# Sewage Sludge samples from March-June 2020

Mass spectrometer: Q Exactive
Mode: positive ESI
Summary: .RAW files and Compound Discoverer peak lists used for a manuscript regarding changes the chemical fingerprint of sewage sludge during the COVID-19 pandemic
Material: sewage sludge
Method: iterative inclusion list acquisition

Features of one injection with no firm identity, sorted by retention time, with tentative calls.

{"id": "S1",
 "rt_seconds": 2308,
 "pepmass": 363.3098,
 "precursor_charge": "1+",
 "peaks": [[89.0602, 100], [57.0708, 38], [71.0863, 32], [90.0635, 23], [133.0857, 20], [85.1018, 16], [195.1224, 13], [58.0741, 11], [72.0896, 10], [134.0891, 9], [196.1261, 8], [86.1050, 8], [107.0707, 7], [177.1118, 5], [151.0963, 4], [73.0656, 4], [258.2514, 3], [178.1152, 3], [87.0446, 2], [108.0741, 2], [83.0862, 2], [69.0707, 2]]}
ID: [M+H]+ of C20H42O5; probably 3,6,9,12-Tetraoxatetracosan-1-ol, CCCCCCCCCCCCOCCOCCOCCOCCO or a near isomer.
Possible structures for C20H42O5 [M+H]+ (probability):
3,6,9,12-Tetraoxatetracosan-1-ol, CCCCCCCCCCCCOCCOCCOCCOCCO: 0.84
other: 0.16
Peak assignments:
57.0708 C4H9+
71.0863 C5H11+
85.1018 C6H13+
107.0707 C4H11O3+
195.1224 C8H19O5+

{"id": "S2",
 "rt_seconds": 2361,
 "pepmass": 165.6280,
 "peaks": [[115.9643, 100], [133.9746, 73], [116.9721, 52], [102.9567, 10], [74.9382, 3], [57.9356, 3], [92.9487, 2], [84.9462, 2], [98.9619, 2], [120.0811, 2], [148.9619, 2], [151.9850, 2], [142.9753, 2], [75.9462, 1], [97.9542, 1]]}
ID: Likely inorganic or metal-containing ion.

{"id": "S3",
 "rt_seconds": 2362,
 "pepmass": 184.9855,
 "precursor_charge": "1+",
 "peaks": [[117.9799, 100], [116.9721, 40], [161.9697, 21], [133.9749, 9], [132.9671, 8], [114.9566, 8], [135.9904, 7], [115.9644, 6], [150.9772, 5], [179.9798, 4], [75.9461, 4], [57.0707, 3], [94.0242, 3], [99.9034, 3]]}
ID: Likely inorganic or metal-containing ion.

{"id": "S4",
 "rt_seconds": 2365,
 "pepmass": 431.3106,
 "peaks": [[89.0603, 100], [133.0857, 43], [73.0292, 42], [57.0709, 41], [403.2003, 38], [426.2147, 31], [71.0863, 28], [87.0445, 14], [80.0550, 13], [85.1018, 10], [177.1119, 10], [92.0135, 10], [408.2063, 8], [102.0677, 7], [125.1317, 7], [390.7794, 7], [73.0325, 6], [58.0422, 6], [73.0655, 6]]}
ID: Small ions: 89.0603 C4H9O2+, 87.0445 C4H7O2+, 85.1018 C6H13+, 73.0655 C4H9O+. Possible markers: 89.0603 (polyethylene glycol unit).

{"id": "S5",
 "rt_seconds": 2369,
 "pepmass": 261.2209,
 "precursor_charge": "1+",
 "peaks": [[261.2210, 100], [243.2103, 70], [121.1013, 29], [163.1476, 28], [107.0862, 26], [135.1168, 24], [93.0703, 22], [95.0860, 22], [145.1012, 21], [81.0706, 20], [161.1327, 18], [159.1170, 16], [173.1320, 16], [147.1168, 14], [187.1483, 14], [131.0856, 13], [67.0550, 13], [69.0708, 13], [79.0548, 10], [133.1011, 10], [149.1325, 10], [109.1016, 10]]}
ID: Ion formula C18H29O+; adduct and structure open.
Peak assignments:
67.0550 C5H7+
69.0708 C5H9+
79.0548 C6H7+
81.0706 C6H9+
93.0703 C7H9+
95.0860 C7H11+
107.0862 C8H11+
109.1016 C8H13+
121.1013 C9H13+
131.0856 C10H11+
133.1011 C10H13+
135.1168 C10H15+
145.1012 C11H13+
147.1168 C11H15+
149.1325 C11H17+
159.1170 C12H15+
161.1327 C12H17+
173.1320 C13H17+ (loss of C5H12O)
187.1483 C14H19+ (loss of C4H10O)
261.2210 C18H29O+ (precursor)

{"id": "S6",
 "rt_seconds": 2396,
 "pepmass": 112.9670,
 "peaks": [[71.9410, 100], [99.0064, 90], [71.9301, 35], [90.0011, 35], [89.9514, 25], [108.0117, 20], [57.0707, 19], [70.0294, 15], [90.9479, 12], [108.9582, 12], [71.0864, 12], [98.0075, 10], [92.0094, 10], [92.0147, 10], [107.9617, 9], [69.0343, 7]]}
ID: Likely inorganic or metal-containing ion. A better scan would help confirm this.

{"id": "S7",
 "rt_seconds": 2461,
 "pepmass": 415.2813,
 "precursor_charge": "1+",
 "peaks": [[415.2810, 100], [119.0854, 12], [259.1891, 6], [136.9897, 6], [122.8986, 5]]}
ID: Ion formula C21H44KO5+; adduct and structure open. This ion alone may not settle the call.

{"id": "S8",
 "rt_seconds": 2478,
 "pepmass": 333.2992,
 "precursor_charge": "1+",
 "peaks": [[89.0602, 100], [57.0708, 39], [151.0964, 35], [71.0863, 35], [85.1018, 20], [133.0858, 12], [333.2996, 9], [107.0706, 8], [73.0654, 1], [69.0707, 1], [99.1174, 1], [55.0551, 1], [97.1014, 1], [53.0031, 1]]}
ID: [M+H]+ of C19H40O4; a weak lead is 2-[2-(2-tridecoxyethoxy)ethoxy]ethanol, CCCCCCCCCCCCCOCCOCCOCCO or something close to it.
Possible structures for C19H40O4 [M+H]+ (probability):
2-[2-(2-tridecoxyethoxy)ethoxy]ethanol, CCCCCCCCCCCCCOCCOCCOCCO: 0.65
2-[2-[2-(11-methyldodecoxy)ethoxy]ethoxy]ethanol, CC(C)CCCCCCCCCCOCCOCCOCCO: 0.04
other: 0.31
Peak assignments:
57.0708 C4H9+
71.0863 C5H11+
85.1018 C6H13+
107.0706 C4H11O3+
151.0964 C6H15O4+
333.2996 C19H41O4+ (precursor)

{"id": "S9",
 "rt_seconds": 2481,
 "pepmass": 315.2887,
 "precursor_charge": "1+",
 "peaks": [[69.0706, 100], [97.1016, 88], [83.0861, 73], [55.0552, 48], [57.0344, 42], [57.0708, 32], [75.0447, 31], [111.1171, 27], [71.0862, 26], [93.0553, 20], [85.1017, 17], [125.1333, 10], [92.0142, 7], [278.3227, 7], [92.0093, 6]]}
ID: Likely the lipid MG O-16:1 (C19H38O3, [M+H]+).
Peak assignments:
55.0552 C4H7+
57.0344 C3H5O+
57.0708 C4H9+
69.0706 C5H9+
71.0862 C5H11+
75.0447 C3H7O2+
83.0861 C6H11+
85.1017 C6H13+
93.0553 C3H9O3+
97.1016 C7H13+
111.1171 C8H15+
125.1333 C9H17+

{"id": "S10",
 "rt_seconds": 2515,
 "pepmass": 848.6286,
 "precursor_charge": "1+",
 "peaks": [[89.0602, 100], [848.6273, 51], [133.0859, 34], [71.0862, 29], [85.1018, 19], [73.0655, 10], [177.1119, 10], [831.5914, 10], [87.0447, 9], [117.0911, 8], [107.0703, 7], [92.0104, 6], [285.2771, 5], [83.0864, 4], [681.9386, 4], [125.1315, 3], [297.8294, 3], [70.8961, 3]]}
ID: Small ions: 133.0859 C6H13O3+, 117.0911 C6H13O2+, 107.0703 C4H11O3+, 89.0602 C4H9O2+, 87.0447 C4H7O2+, 85.1018 C6H13+. Possible markers: 133.0859 (polyethylene glycol unit), 89.0602 (polyethylene glycol unit).

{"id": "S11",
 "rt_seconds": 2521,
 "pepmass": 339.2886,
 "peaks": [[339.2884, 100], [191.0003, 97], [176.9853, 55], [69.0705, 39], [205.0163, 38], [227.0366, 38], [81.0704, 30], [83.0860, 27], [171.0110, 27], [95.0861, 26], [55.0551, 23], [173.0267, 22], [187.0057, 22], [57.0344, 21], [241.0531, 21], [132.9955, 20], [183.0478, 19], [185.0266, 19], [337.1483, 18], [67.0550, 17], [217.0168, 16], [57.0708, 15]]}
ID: Ion formula C21H39O3+; adduct and structure open. A better scan would help confirm this.

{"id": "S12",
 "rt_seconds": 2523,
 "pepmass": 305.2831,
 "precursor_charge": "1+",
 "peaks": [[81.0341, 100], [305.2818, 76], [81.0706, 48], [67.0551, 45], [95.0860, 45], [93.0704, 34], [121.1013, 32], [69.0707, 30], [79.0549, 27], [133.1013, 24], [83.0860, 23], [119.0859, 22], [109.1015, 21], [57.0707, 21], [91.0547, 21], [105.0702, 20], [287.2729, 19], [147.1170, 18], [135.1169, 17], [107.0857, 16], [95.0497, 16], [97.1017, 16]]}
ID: Mass differences fit H2O to 287.2729. Small ions: 147.1170 C11H15+, 135.1169 C10H15+, 133.1013 C10H13+, 121.1013 C9H13+, 119.0859 C9H11+, 109.1015 C8H13+, 107.0857 C8H11+, 105.0702 C8H9+, 97.1017 C7H13+, 95.0860 C7H11+, 95.0497 C6H7O+, 93.0704 C7H9+, 91.0547 C7H7+, 83.0860 C6H11+, 81.0706 C6H9+, 81.0341 C5H5O+, 79.0549 C6H7+. Possible markers: 91.0547 (benzyl or tropylium).

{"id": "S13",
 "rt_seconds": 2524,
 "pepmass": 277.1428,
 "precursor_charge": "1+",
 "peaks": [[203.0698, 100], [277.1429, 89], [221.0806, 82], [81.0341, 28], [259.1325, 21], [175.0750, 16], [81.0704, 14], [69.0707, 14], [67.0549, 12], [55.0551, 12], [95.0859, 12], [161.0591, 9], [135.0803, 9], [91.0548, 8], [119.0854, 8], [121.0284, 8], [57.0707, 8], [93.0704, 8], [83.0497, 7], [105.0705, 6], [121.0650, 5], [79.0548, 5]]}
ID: Ion formula C16H21O4+; adduct and structure open.
Peak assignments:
55.0551 C4H7+
57.0707 C4H9+
67.0549 C5H7+
69.0707 C5H9+
79.0548 C6H7+
81.0341 C5H5O+
81.0704 C6H9+
83.0497 C5H7O+
91.0548 C7H7+
93.0704 C7H9+
95.0859 C7H11+
105.0705 C8H9+
119.0854 C9H11+
121.0284 C7H5O2+
121.0650 C8H9O+
135.0803 C9H11O+
175.0750 C11H11O2+
221.0806 C12H13O4+ (loss of C4H8)
277.1429 C16H21O4+ (precursor)

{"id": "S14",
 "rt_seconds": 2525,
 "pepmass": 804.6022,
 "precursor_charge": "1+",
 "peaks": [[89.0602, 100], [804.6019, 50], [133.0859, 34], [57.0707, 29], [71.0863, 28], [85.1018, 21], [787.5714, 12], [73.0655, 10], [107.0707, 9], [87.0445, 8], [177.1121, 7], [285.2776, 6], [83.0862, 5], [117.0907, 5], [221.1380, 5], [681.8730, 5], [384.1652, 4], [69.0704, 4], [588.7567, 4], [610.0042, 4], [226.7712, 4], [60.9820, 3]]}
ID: [M+NH4]+ of C40H82O14; a weak lead is CCCCCCCCCCCCCCOCCOCCOCCOCCOCCOCCOCCOCCOCCOCCOCCOCCOCCO or something close to it.
Possible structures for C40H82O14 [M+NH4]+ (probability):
CCCCCCCCCCCCCCOCCOCCOCCOCCOCCOCCOCCOCCOCCOCCOCCOCCOCCO: 0.51
other: 0.49
Peak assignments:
57.0707 C4H9+
71.0863 C5H11+
73.0655 C4H9O+
83.0862 C6H11+
85.1018 C6H13+
87.0445 C4H7O2+
89.0602 C4H9O2+
107.0707 C4H11O3+
117.0907 C6H13O2+
133.0859 C6H13O3+
177.1121 C8H17O4+
221.1380 C10H21O5+
804.6019 C40H86NO14+ (precursor)

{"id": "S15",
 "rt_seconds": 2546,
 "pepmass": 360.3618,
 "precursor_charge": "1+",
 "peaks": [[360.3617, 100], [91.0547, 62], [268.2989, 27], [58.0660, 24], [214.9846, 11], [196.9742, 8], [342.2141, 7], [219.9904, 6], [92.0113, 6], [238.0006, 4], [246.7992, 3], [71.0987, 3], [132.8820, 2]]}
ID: [M]+ of C25H46N; a weak lead is (4-ethylphenyl)methyl-dimethyl-tetradecylazanium, CCCCCCCCCCCCCC[N+](C)(C)Cc1ccc(CC)cc1 or something close to it. A better scan would help confirm this.
Possible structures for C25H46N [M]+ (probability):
(4-ethylphenyl)methyl-dimethyl-tetradecylazanium, CCCCCCCCCCCCCC[N+](C)(C)Cc1ccc(CC)cc1: 0.56
other: 0.44
Peak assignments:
58.0660 C3H8N+
91.0547 C7H7+
360.3617 C25H46N+ (precursor)
